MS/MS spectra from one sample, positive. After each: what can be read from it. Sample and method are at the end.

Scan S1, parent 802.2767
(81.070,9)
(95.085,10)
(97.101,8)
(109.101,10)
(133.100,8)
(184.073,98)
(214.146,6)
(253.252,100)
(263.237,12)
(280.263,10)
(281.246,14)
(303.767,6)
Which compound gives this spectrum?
Small ions: 133.100 C10H13+, 109.101 C8H13+, 97.101 C7H13+, 95.085 C7H11+, 81.070 C6H9+. Eluted at 21.1 min.

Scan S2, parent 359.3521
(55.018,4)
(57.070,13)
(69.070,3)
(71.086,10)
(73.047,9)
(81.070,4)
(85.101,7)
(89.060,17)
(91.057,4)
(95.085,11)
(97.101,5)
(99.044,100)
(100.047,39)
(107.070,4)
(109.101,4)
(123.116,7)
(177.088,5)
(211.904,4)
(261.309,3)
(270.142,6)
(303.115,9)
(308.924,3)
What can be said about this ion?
Ion formula probably C22H47O3+. Eluted at 21.2 min.

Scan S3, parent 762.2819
(71.085,3)
(74.023,4)
(81.070,4)
(83.085,15) [C6H11+]
(85.101,3)
(97.057,3)
(97.101,19) [C7H13+]
(111.116,8) [C8H15+]
(132.045,3)
(176.803,3)
(184.073,10) [C9H12O4+•]
(185.076,3)
(193.201,3)
(240.239,11)
(240.268,24) [C16H34N+]
(241.242,7)
(266.247,17) [C17H32NO+]
(284.253,4)
(490.046,100) [C17H16NO16+]
(534.035,47) [C18H16NO18+]
(721.245,4)
(744.270,19) [C33H46NO18+ (loss of H2O)]
Best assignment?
Ion formula probably C33H48NO19+. This scan alone may not settle the call. Estimated probability 0.72. Eluted at 20.9 min.

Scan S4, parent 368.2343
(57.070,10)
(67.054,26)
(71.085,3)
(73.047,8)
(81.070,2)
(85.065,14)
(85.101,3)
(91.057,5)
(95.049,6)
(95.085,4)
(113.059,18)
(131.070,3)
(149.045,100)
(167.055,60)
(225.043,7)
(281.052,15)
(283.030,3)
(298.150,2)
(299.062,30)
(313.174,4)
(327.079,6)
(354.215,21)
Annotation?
Small ions: 113.059 C6H9O2+, 95.049 C6H7O+, 85.065 C5H9O+, 67.054 C5H7+, 57.070 C4H9+. Eluted at 21.2 min.

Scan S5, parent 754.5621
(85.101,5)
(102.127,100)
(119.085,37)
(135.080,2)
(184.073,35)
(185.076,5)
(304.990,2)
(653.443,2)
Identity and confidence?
Small ions: 119.085 C9H11+, 102.127 C6H16N+. Eluted at 21.1 min.

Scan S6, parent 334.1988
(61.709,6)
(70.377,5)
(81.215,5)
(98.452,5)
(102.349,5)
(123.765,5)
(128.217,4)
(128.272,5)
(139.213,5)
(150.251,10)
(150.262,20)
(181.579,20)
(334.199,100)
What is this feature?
Ion formula probably C17H29NNaO4+. This ion alone may not settle the call. Eluted at 21.1 min.

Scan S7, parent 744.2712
(69.070,16) [C5H9+]
(74.024,8)
(83.085,21) [C6H11+]
(97.101,18) [C7H13+]
(98.059,6)
(108.902,6)
(109.101,6) [C8H13+]
(111.116,15) [C8H15+]
(113.896,6)
(140.108,7)
(184.073,20) [C9H12O4+•]
(240.268,26) [C16H34N+]
(266.246,12)
(490.045,100) [C17H16NO16+]
(511.852,11)
(534.034,39) [C18H16NO18+]
(538.910,9)
(744.272,6) [C33H46NO18+ precursor]
Identity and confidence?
Ion formula probably C33H46NO18+. This scan alone may not settle the call. Estimated probability 0.71. Eluted at 20.9 min.

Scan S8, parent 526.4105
(69.070,5) [C5H9+]
(79.979,4)
(81.070,27) [C6H9+]
(82.065,3)
(89.059,7)
(95.085,5) [C7H11+]
(100.112,9) [C6H14N+]
(102.091,7) [C5H12NO+]
(104.106,9) [C5H14NO+]
(105.110,3)
(115.038,22) [C5H7O3+]
(123.116,100) [C9H15+]
(133.049,4) [C5H9O4+]
(133.086,6)
(138.127,45) [C9H16N+]
(177.110,3)
(184.072,12) [C9H12O4+•]
(185.076,5)
(255.159,4)
(270.169,8) [C14H24NO4+]
(312.062,3)
(327.200,4)
Best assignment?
Ion formula probably C30H56NO6+. Estimated probability 0.60. Eluted at 21.0 min.

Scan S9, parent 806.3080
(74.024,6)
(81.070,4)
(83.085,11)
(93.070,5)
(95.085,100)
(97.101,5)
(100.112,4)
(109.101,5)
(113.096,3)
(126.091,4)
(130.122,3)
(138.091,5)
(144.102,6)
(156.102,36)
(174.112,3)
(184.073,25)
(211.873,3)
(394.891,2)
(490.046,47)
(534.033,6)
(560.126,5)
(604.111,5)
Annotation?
Small ions: 156.102 C8H14NO2+, 144.102 C7H14NO2+, 138.091 C8H12NO+, 97.101 C7H13+, 95.085 C7H11+, 83.085 C6H11+, 74.024 C2H4NO2+. Eluted at 21.1 min.

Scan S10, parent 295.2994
(55.054,15) [C4H7+]
(57.070,33) [C4H9+]
(67.054,9) [C5H7+]
(69.070,33) [C5H9+]
(71.049,8) [C4H7O+]
(71.085,12) [C5H11+]
(73.047,58)
(75.026,3)
(81.070,22) [C6H9+]
(83.085,28) [C6H11+]
(85.101,6) [C6H13+]
(91.057,48)
(95.085,26) [C7H11+]
(97.101,31) [C7H13+]
(109.101,15) [C8H13+]
(111.116,11) [C8H15+]
(123.117,11) [C9H15+]
(137.132,5) [C10H17+]
(209.011,4)
(221.117,3)
(225.043,100)
(227.022,20)
What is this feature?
Ion C20H39O+, likely [M+H]+ of C20H38O; structure open. Estimated probability 0.74. Eluted at 21.0 min.

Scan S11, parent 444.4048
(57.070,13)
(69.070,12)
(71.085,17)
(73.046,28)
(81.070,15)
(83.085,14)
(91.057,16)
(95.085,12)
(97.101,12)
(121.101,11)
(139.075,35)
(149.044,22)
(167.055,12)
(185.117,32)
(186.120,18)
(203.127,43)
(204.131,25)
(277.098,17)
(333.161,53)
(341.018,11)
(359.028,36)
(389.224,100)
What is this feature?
Ion formula C26H54NO4+; adduct and structure open. This scan alone may not settle the call. Much of the strong signal is not assigned to this ion. Eluted at 20.9 min.

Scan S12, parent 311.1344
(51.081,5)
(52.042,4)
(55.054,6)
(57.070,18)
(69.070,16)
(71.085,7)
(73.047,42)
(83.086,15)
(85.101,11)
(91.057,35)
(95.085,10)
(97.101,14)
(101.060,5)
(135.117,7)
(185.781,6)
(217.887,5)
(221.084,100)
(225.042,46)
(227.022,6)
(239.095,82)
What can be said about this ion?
Reads as siloxane background ion. Estimated probability 0.95. Eluted at 20.9 min.

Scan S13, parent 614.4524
(86.096,15) [C5H12N+]
(88.112,17) [C5H14N+]
(89.060,4)
(102.128,5) [C6H16N+]
(104.107,100) [C5H14NO+]
(133.086,6)
(430.391,3)
(555.378,88) [C29H57NaO6P+ (loss of C3H9N)]
(614.454,20) [C32H66NNaO6P+ precursor]
What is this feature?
A weak lead: LPC O-24:1, C32H66NO6P, [M+Na]+. Estimated probability 0.59. Eluted at 21.1 min.

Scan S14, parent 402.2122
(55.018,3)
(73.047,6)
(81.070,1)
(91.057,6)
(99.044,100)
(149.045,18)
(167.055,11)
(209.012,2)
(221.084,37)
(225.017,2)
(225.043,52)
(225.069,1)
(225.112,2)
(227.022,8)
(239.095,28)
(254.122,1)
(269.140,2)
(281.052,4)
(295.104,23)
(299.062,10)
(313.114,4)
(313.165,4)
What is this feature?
Reads as siloxane background ion. Estimated probability 0.95. Eluted at 21.1 min.

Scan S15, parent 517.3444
(102.127,8)
(187.037,13)
(190.774,2)
(221.083,6)
(225.042,4)
(239.094,7)
(251.048,4)
(307.109,23) [C16H20O4P+]
(363.171,100) [C20H28O4P+]
(419.234,33) [C24H36O4P+ (loss of C7H14)]
(475.300,4)
Annotation?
Ion formula probably C31H50O4P+. Estimated probability 0.59. Eluted at 21.0 min.
Candidates for C31H49O4P [M+H]+, with the chance of each: CC(C)OP(=O)(Oc1ccc(C(C)(C)C)cc1C(C)(C)C)Oc1ccc(C(C)(C)C)cc1C(C)(C)C (in silico) (12%) | none of these (88%)

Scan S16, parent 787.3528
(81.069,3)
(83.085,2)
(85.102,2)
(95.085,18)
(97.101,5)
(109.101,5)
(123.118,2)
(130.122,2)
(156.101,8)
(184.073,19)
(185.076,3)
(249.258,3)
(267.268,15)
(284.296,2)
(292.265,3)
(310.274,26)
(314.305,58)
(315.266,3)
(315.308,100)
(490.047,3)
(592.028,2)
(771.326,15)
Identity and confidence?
Small ions: 156.101 C8H14NO2+, 109.101 C8H13+, 97.101 C7H13+, 95.085 C7H11+. Eluted at 21.1 min.

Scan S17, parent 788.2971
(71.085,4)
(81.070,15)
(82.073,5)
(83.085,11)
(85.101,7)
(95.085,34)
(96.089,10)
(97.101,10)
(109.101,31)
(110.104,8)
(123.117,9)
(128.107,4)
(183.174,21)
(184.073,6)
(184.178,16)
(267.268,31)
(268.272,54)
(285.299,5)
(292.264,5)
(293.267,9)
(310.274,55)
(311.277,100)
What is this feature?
Small ions: 123.117 C9H15+, 109.101 C8H13+, 97.101 C7H13+, 95.085 C7H11+, 85.101 C6H13+, 83.085 C6H11+, 81.070 C6H9+. Eluted at 21.2 min.

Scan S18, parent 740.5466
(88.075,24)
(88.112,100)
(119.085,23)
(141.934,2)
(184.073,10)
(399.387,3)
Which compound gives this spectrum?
Candidate ion formulas, none certain: C45H74NO7+ (score 0.67, explains 88%). The first would be C45H73NO7 as [M+H]+. Assuming C45H74NO7+: fragment formulas: 119.085 C9H11+, 88.112 C5H14N+, 88.075 C4H10NO+. Eluted at 21.1 min.

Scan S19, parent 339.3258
(55.054,36) [C4H7+]
(57.070,95) [C4H9+]
(67.054,27) [C5H7+]
(69.070,88) [C5H9+]
(71.085,53) [C5H11+]
(81.070,62) [C6H9+]
(83.085,100) [C6H11+]
(84.089,23)
(85.101,43) [C6H13+]
(95.085,87) [C7H11+]
(97.101,77) [C7H13+]
(98.104,32)
(100.075,20)
(109.101,64) [C8H13+]
(111.116,32) [C8H15+]
(114.091,29)
(121.101,36) [C9H13+]
(123.116,29) [C9H15+]
(135.117,31) [C10H15+]
(136.120,21)
(149.132,25) [C11H17+]
(304.307,24)
Annotation?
Ion formula probably C22H43O2+. Estimated probability 0.80. Eluted at 21.0 min.

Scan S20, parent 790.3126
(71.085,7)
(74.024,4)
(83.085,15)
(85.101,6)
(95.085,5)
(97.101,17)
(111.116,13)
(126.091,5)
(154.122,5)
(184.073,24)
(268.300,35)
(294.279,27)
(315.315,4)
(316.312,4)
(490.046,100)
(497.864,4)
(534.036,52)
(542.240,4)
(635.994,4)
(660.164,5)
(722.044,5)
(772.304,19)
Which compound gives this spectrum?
Small ions: 111.116 C8H15+, 97.101 C7H13+, 95.085 C7H11+, 85.101 C6H13+, 83.085 C6H11+, 71.085 C5H11+. Eluted at 21.1 min.

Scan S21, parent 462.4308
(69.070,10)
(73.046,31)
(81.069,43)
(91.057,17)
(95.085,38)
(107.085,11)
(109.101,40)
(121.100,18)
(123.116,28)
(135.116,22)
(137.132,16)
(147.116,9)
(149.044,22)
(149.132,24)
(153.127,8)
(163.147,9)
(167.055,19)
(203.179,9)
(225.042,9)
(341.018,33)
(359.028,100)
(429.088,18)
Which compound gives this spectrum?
Reads as siloxane background ion. Estimated probability 0.95. Eluted at 21.2 min.

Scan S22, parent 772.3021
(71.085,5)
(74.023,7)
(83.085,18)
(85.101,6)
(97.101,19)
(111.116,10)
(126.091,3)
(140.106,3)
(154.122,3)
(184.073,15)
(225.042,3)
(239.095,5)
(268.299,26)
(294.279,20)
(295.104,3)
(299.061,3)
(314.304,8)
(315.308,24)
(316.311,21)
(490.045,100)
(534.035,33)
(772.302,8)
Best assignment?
Small ions: 111.116 C8H15+, 97.101 C7H13+, 85.101 C6H13+, 83.085 C6H11+, 74.023 C2H4NO2+. Eluted at 21.1 min.

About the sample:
Source: Homo sapiens
Mass spectrometer: Orbitrap Eclipse
Material: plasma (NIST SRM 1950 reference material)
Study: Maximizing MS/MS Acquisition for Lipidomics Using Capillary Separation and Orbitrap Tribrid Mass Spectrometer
Keywords: lipidomics, nanoLC, tribrid instrument
